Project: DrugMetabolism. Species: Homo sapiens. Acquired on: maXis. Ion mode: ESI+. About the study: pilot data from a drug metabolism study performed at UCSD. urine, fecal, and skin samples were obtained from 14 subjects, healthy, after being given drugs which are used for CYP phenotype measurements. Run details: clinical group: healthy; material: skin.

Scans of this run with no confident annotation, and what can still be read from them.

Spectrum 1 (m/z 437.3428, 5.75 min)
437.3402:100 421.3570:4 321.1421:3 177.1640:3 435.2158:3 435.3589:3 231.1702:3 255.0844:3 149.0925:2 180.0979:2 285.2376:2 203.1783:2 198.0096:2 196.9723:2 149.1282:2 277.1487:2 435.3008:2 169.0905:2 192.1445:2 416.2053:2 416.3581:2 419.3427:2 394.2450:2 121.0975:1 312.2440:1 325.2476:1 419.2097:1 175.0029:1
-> Tentative composition C30H45O2+. This scan alone may not settle the call.

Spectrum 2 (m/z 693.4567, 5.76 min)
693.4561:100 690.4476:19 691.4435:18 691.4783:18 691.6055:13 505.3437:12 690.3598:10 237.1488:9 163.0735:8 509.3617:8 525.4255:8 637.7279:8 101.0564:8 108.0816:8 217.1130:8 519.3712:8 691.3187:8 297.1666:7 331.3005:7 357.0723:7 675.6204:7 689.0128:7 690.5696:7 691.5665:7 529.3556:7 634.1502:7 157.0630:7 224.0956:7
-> Composition C37H66NaO10+; not identified further. Another ion of the same compound would help confirm this.

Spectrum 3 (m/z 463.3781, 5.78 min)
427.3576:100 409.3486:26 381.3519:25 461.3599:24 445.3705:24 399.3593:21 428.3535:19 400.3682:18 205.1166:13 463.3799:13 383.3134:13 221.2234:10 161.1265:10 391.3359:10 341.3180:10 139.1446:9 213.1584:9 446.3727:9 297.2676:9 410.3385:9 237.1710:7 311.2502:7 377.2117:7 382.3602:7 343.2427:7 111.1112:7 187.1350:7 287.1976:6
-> Tentative composition C29H51O4+. (p = 0.88).
Annotated peaks: 463.3799 C29H51O4+ precursor; 427.3576 C29H47O2+ loss of 2 H2O; 409.3486 C29H45O+ loss of 3 H2O; 399.3593 C28H47O+ loss of CH2O2 + H2O; 391.3359 C29H43+ loss of H8O4; 383.3134 C23H43O4+ loss of C6H8; 381.3519 C28H45+ loss of CH6O4; 341.3180 C25H41+; 221.2234 C16H29+

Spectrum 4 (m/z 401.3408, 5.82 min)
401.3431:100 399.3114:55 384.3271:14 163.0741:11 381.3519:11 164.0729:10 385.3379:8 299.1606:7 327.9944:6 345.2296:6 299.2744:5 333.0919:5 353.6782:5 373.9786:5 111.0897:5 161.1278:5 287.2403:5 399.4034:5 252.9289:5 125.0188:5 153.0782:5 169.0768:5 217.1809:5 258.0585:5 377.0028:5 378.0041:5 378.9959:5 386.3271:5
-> Tentative composition C27H45O2+. This scan alone may not settle the call.

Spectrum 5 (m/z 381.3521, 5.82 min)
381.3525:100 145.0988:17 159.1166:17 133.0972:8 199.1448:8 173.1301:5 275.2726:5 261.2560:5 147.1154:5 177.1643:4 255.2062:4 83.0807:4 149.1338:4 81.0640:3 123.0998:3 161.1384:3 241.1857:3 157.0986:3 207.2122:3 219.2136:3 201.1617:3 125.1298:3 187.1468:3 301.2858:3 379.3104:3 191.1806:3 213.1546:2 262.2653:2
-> Tentative composition C28H45+. This scan alone may not settle the call.

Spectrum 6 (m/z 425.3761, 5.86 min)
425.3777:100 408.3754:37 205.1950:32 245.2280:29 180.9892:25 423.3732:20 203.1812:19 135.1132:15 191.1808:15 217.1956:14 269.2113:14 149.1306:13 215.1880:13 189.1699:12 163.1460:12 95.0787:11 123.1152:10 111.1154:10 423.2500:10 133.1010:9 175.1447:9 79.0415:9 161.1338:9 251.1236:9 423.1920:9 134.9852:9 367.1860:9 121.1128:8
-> Tentative composition C30H49O+.

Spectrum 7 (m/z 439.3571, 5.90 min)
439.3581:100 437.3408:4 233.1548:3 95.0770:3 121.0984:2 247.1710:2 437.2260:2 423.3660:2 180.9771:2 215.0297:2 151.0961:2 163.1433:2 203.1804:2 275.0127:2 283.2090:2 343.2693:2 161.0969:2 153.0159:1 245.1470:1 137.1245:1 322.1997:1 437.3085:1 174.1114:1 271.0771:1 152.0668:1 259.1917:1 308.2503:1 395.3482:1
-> Tentative composition C30H47O2+.

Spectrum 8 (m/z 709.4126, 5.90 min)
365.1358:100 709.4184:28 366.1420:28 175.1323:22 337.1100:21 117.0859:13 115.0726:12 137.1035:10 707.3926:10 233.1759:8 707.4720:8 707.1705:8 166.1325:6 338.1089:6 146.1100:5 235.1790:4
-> Not annotated.

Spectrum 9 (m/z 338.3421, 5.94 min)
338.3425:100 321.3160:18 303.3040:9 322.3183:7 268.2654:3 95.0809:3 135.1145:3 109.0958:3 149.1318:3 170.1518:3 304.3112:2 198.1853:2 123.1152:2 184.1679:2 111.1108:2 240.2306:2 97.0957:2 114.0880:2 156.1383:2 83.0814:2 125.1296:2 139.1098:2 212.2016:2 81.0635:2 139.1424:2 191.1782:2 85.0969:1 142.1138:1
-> A weak lead: FA 22:1 amide, C22H43NO, [M+H]+. This scan alone may not settle the call. (p = 0.53).
Annotated peaks: 338.3425 C22H44NO+ precursor; 321.3160 C22H41O+ loss of NH3; 303.3040 C22H39+ loss of H2O + NH3; 240.2306 C15H30NO+ loss of C7H14; 212.2016 C13H26NO+; 198.1853 C12H24NO+; 184.1679 C11H22NO+; 170.1518 C10H20NO+; 156.1383 C9H18NO+; 149.1318 C11H17+; 139.1098 C9H15O+; 135.1145 C10H15+; 123.1152 C9H15+

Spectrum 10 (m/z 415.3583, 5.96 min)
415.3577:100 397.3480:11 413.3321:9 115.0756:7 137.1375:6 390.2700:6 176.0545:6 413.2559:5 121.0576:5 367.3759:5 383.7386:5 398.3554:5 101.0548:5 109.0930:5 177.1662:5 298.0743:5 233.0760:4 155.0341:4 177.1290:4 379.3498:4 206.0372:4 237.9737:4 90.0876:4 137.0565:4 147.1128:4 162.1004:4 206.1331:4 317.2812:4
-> Tentative composition C28H47O2+. This scan alone may not settle the call.

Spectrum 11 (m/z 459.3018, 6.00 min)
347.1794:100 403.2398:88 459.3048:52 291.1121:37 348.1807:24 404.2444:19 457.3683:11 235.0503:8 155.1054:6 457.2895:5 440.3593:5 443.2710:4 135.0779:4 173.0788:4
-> Composition C28H44O3P+; not identified further.

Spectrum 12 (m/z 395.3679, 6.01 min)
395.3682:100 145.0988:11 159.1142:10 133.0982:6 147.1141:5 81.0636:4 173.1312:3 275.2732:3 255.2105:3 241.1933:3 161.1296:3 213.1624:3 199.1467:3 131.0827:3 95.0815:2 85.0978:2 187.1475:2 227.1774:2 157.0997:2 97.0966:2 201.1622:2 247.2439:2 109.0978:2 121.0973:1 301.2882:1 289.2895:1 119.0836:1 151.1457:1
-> Tentative composition C29H47+. This scan alone may not settle the call.

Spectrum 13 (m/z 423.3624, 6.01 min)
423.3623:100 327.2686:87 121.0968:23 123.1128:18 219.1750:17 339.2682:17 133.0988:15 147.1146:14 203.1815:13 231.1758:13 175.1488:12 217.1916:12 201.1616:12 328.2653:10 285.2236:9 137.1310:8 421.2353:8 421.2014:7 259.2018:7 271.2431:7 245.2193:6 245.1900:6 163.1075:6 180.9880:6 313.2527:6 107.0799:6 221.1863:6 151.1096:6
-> C30H47O+; most likely C30H46O as [M+H]+. No structure assigned. (p = 0.80).
Annotated peaks: 423.3623 C30H47O+ precursor; 339.2682 C24H35O+ loss of C6H12; 327.2686 C23H35O+ loss of C7H12; 313.2527 C22H33O+; 271.2431 C20H31+; 259.2018 C18H27O+; 245.1900 C17H25O+; 231.1758 C16H23O+; 219.1750 C15H23O+; 201.1616 C15H21+; 175.1488 C13H19+; 151.1096 C10H15O+; 147.1146 C11H15+; 137.1310 C10H17+

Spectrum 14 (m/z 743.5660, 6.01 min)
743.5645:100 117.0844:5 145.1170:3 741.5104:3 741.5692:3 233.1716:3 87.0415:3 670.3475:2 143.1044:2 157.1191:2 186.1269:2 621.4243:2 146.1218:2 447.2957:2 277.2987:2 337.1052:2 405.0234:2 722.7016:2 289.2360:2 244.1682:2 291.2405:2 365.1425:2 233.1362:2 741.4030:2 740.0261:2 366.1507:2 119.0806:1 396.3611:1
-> Tentative composition C40H80NaO10+. Another ion of the same compound would help confirm this.

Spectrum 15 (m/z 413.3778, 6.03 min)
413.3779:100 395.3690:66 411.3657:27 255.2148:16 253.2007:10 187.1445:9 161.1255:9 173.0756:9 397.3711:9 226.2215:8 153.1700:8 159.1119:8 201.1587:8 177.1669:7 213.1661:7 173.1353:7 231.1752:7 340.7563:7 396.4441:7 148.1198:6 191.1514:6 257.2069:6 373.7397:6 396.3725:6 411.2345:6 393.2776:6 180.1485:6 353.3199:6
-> Tentative composition C29H49O+.

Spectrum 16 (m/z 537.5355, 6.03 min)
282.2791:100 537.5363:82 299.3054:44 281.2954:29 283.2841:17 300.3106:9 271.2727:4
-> [M+H]+ of C34H68N2O2; a weak lead is N-[2-(hexadecanoylamino)ethyl]hexadecanamide, CCCCCCCCCCCCCCCC(=O)NCCNC(=O)CCCCCCCCCCCCCCC or something close to it. Class: Fatty Acyls. (p = 0.67).
Possible structures for C34H68N2O2 [M+H]+ (probability): N-[2-(hexadecanoylamino)ethyl]hexadecanamide, CCCCCCCCCCCCCCCC(=O)NCCNC(=O)CCCCCCCCCCCCCCC, p=0.67; other, p=0.33
Annotated peaks: 537.5363 C34H69N2O2+ precursor; 299.3054 C18H39N2O+; 282.2791 C18H36NO+; 281.2954 C18H37N2+; 271.2727 C16H35N2O+

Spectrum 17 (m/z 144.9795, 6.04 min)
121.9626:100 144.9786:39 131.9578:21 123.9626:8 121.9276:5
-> Likely inorganic or metal-containing ion. This scan alone may not settle the call. (p = 0.70)

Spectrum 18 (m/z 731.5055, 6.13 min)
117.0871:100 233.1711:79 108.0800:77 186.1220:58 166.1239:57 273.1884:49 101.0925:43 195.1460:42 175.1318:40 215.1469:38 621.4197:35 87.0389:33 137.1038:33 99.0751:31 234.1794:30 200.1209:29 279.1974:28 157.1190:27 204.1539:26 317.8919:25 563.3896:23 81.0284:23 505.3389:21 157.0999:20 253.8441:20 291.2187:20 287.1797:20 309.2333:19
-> Tentative composition C41H73NaO7P+. Another ion of the same compound would help confirm this. Much of the strong signal is not assigned to this ion.

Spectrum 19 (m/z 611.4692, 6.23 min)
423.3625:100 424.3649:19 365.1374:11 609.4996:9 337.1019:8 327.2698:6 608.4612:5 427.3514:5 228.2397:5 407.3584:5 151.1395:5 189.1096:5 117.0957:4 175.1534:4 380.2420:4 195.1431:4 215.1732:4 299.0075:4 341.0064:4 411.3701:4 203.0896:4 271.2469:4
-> C39H63O5+; most likely C39H62O5 as [M+H]+. No structure assigned. Class: Prenol lipids. This scan alone may not settle the call. (p = 0.81).
Annotated peaks: 427.3514 C29H47O2+; 423.3625 C30H47O+; 327.2698 C23H35O+; 203.0896 C9H15O5+; 189.1096 C9H17O4+
